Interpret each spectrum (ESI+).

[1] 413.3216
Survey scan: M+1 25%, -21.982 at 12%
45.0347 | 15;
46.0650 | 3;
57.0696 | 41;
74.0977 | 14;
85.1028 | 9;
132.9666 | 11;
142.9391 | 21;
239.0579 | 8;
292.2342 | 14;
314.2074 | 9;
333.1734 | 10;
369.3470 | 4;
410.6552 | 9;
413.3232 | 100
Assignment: Low-mass fragments fit 57.0696 C4H9+, 46.0650 C2H8N+. Retention 1134 s. Energy setting: 20.

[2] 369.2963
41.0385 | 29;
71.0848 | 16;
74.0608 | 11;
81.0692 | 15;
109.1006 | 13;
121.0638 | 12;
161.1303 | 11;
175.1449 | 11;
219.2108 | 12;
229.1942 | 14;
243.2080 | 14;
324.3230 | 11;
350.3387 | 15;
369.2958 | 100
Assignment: Low-mass fragments fit 109.1006 C8H13+, 81.0692 C6H9+, 71.0848 C5H11+, 41.0385 C3H5+. The spectrum may be mixed. Retention 1129 s. Energy setting: 20.

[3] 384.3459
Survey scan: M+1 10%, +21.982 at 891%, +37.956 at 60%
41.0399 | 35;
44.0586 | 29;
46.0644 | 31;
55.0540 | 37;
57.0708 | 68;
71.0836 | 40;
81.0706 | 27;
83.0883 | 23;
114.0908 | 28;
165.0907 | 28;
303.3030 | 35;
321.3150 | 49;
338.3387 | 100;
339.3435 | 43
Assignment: Composition C23H46NO3+; not identified further. Retention 1131 s. Energy setting: 20.

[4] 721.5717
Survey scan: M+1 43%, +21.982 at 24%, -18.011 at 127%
40.9655 | 11;
161.1296 | 9;
333.2055 | 8 (C20H29O4+);
335.2170 | 12 (C18H32NaO4+);
351.2133 | 8 (C18H32NaO5+);
353.2284 | 76 (C18H34NaO5+);
354.2333 | 19;
395.3866 | 10 (C26H51O2+);
616.4424 | 7;
617.5173 | 9;
677.4444 | 10;
719.5383 | 14;
719.5609 | 19;
721.5710 | 100 (precursor)
Assignment: Tentative composition C45H78NaO5+. This ion alone may not settle the call. Retention 1130 s. Energy setting: 20.

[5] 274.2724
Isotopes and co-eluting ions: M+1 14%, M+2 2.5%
44.0491 | 25 (C2H6N+);
45.0335 | 17 (C2H5O+);
210.2024 | 3;
274.2734 | 100 (precursor)
Assignment: Composition C16H36NO2+; not identified further. A better scan would help confirm this. Retention 1128 s. Energy setting: 20.
Candidates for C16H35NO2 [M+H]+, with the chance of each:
  Lauryldiethanolamine, CCCCCCCCCCCCN(CCO)CCO, p=0.23
  none of these, p=0.77

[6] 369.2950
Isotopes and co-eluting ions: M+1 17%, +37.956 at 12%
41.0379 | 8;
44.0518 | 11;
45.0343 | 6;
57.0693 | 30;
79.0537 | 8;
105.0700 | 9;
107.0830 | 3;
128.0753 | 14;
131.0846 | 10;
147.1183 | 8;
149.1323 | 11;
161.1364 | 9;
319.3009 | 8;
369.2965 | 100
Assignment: Low-mass fragments fit 149.1323 C11H17+, 131.0846 C10H11+, 105.0700 C8H9+, 79.0537 C6H7+, 57.0693 C4H9+, 41.0379 C3H5+. Retention 1128 s. Energy setting: 20.

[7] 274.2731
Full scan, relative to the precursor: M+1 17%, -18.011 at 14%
41.0392 | 12 (C3H5+);
42.0336 | 19 (C2H4N+);
43.0550 | 15 (C3H7+);
57.0709 | 16;
70.0638 | 17;
106.0844 | 12;
140.9519 | 3;
174.0563 | 3;
206.9474 | 3;
245.2904 | 3;
256.2620 | 40 (C16H34NO+ loss of H2O);
260.8557 | 3;
274.2742 | 100 (precursor)
Assignment: Ion C16H36NO2+, likely [M+H]+ of C16H35NO2; structure open. Retention 1130 s. Energy setting: 20.
Candidates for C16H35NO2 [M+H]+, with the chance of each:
  Lauryldiethanolamine, CCCCCCCCCCCCN(CCO)CCO, p=0.44
  none of these, p=0.56

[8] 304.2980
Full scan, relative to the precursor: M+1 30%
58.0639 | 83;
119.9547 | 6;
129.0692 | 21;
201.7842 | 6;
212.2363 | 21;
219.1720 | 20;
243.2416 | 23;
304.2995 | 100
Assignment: Tentative composition C21H38N+. Retention 1131 s. Energy setting: 20.

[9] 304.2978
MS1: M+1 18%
42.0336 | 35 (C2H4N+);
45.0343 | 36;
58.0651 | 100 (C3H8N+);
88.0174 | 7;
101.8837 | 7;
144.1269 | 7;
212.2342 | 43;
213.2437 | 16;
242.3062 | 7;
304.2991 | 60 (precursor)
Assignment: Composition C21H38N+; not identified further. A better scan would help confirm this. Retention 1128 s. Energy setting: 20.

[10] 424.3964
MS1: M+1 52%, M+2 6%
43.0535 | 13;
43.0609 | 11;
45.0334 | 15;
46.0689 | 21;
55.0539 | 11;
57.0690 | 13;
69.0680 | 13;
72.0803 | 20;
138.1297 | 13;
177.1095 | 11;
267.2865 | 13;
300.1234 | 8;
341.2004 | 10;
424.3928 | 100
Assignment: Low-mass fragments fit 72.0803 C4H10N+, 55.0539 C4H7+, 45.0334 C2H5O+, 43.0535 C3H7+. Retention 1133 s. Energy setting: 20.

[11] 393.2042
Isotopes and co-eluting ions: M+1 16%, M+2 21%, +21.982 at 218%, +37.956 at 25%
41.0379 | 12 (C3H5+);
45.0347 | 16;
46.0654 | 100 (C2H8N+);
55.0530 | 9 (C4H7+);
57.0696 | 99 (C4H9+);
60.0444 | 18 (C2H6NO+);
76.9526 | 24;
116.0517 | 26 (C5H10NS+);
134.0957 | 13 (C9H12N+);
172.1155 | 62 (C9H18NS+);
172.1264 | 14;
195.1223 | 17;
204.0848 | 18;
377.3399 | 16
Assignment: Tentative composition C18H37N2OS3+. Retention 1128 s. Energy setting: 20.

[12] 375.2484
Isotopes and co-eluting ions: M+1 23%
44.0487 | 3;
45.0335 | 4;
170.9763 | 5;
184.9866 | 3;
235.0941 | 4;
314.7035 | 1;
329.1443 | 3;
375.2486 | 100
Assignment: Low-mass fragments fit 45.0335 C2H5O+, 44.0487 C2H6N+. Retention 1128 s. Energy setting: 20.

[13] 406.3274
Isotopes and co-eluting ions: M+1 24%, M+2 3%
57.0710 | 4;
68.9919 | 4;
109.0639 | 2;
119.0887 | 5;
151.9705 | 4;
181.0829 | 4 (C8H14NaO3+);
196.1108 | 11;
197.1145 | 3;
250.1736 | 3;
323.0189 | 2;
348.1473 | 2;
360.3216 | 90 (C22H43NNaO+ loss of CH2O2);
361.3251 | 15;
406.3265 | 100 (precursor)
Assignment: Tentative composition C23H45NNaO3+. This ion alone may not settle the call. Retention 1128 s. Energy setting: 20.

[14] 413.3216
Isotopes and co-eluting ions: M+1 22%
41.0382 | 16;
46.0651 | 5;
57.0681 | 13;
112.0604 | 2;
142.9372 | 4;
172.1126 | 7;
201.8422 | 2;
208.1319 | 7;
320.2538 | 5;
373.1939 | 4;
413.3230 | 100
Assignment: Low-mass fragments fit 46.0651 C2H8N+, 41.0382 C3H5+. Retention 1133 s. Energy setting: 20.

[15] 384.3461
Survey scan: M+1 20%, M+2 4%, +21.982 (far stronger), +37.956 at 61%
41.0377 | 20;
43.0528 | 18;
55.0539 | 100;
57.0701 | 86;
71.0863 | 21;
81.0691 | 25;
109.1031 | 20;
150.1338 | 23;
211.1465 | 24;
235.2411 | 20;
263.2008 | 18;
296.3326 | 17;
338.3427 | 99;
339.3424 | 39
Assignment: Tentative composition C23H46NO3+. Retention 1128 s. Energy setting: 20.

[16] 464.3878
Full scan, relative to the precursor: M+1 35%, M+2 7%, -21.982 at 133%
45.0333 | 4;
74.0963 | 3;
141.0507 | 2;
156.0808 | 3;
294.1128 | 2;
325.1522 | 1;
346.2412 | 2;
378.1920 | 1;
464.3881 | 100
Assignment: Low-mass fragments fit 156.0808 C11H10N+, 74.0963 C4H12N+, 45.0333 C2H5O+. Retention 1130 s. Energy setting: 20.

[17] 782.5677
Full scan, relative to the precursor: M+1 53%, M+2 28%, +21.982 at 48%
60.0549 | 7;
86.0949 | 9;
124.9975 | 12;
146.9798 | 11;
184.0726 | 100 (C5H15NO4P+);
186.0768 | 6;
358.2102 | 6;
469.2718 | 6;
597.4884 | 5;
721.4672 | 5;
722.4842 | 4;
754.5994 | 4;
780.5496 | 20;
782.5689 | 45 (precursor)
Assignment: Tentative composition C44H81NO8P+. Class: Glycerophospholipids. Retention 1132 s. Energy setting: 20.

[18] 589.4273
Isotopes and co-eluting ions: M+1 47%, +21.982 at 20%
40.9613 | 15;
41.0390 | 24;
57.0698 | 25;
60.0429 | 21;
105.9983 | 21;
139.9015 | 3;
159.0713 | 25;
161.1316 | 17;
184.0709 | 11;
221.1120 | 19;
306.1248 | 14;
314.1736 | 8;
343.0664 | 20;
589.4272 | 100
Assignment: Low-mass fragments fit 161.1316 C12H17+, 57.0698 C4H9+, 41.0390 C3H5+. Retention 1132 s. Energy setting: 20.

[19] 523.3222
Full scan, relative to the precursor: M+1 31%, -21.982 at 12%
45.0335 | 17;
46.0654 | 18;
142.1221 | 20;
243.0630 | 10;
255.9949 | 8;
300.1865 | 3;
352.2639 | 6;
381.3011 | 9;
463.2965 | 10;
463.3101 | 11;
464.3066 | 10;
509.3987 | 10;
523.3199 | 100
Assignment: Low-mass fragments fit 142.1221 C8H16NO+, 46.0654 C2H8N+, 45.0335 C2H5O+. Retention 1133 s. Energy setting: 20.

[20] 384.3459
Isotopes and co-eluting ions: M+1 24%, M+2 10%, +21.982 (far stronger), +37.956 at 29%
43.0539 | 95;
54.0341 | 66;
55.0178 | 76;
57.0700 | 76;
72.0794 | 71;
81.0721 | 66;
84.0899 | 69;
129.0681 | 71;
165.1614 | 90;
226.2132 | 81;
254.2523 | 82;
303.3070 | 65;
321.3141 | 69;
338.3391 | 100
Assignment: Composition C23H46NO3+; not identified further. Retention 1130 s. Energy setting: 20.

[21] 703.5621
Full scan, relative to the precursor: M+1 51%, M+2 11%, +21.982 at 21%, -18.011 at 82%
45.0399 | 13;
46.0645 | 9;
133.1018 | 12;
184.0729 | 20 (C9H12O4+•);
303.2174 | 9;
333.2009 | 10;
334.2074 | 10;
335.2174 | 100 (C18H32NaO4+);
335.3494 | 12;
336.2180 | 17;
502.4910 | 8;
701.5441 | 34;
701.6155 | 14;
703.5593 | 76 (precursor)
Assignment: Ion C45H76NaO4+, likely [M+Na]+ of C45H76O4; structure open. Retention 1127 s. Energy setting: 20.

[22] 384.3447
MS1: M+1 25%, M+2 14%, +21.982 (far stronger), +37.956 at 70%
41.0390 | 27 (C3H5+);
55.0539 | 29 (C4H7+);
57.0805 | 50;
60.0437 | 68 (C2H6NO+);
69.0689 | 41 (C5H9+);
83.0861 | 46 (C6H11+);
87.0450 | 25;
125.1311 | 25 (C9H17+);
167.1404 | 22;
212.1988 | 27;
268.2643 | 28;
282.2798 | 23;
338.3404 | 100 (C22H44NO+ loss of CH2O2);
339.3466 | 29
Assignment: Tentative composition C23H46NO3+. Retention 1130 s. Energy setting: 20.

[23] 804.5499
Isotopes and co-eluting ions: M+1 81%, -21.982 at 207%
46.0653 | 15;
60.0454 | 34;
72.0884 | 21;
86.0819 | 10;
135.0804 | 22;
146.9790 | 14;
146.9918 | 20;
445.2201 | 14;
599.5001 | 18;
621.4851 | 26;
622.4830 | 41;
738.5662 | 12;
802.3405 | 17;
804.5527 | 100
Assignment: Tentative composition C44H80NNaO8P+. A better scan would help confirm this. Retention 1132 s. Energy setting: 20.

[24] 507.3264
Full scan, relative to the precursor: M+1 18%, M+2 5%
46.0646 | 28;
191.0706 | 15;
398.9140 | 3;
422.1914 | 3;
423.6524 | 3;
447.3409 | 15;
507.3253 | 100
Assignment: Ranked ion formulas (unconfirmed): C23H48N4O6P+ 0.20. Low-mass fragments fit 46.0646 C2H8N+. Retention 1133 s. Energy setting: 20.

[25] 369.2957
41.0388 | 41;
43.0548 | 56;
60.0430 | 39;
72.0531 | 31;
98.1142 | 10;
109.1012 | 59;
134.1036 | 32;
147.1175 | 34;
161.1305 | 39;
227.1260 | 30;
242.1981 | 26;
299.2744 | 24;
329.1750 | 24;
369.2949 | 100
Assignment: Low-mass fragments fit 109.1012 C8H13+, 41.0388 C3H5+. The spectrum may be mixed. Retention 1129 s. Energy setting: 20.

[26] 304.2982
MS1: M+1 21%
58.0642 | 100 (C3H8N+);
65.0363 | 19;
85.0285 | 10;
136.1146 | 24;
147.8948 | 4;
212.2348 | 45;
304.2968 | 33 (precursor)
Assignment: Composition C21H38N+; not identified further. A better scan would help confirm this. Retention 1132 s. Energy setting: 20.

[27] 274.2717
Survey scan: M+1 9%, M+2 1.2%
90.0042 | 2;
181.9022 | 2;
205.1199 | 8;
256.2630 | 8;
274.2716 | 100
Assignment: Composition C16H36NO2+; not identified further. A better scan would help confirm this. Retention 1128 s. Energy setting: 20.

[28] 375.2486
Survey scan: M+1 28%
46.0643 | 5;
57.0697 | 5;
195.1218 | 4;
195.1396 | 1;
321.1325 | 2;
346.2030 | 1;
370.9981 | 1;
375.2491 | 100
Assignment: Low-mass fragments fit 57.0697 C4H9+, 46.0643 C2H8N+. Retention 1129 s. Energy setting: 20.

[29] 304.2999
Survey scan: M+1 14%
41.0381 | 27 (C3H5+);
57.0701 | 12 (C4H9+);
58.0658 | 54 (C3H8N+);
87.0335 | 22;
212.2352 | 20;
231.2067 | 18;
304.3004 | 100 (precursor)
Assignment: Composition C21H38N+; not identified further. Class: Benzene and substituted derivatives. A better scan would help confirm this. Retention 1127 s. Energy setting: 20.

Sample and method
Species: Homo sapiens
MS platform: Bruker TIMS tof MS
Preparation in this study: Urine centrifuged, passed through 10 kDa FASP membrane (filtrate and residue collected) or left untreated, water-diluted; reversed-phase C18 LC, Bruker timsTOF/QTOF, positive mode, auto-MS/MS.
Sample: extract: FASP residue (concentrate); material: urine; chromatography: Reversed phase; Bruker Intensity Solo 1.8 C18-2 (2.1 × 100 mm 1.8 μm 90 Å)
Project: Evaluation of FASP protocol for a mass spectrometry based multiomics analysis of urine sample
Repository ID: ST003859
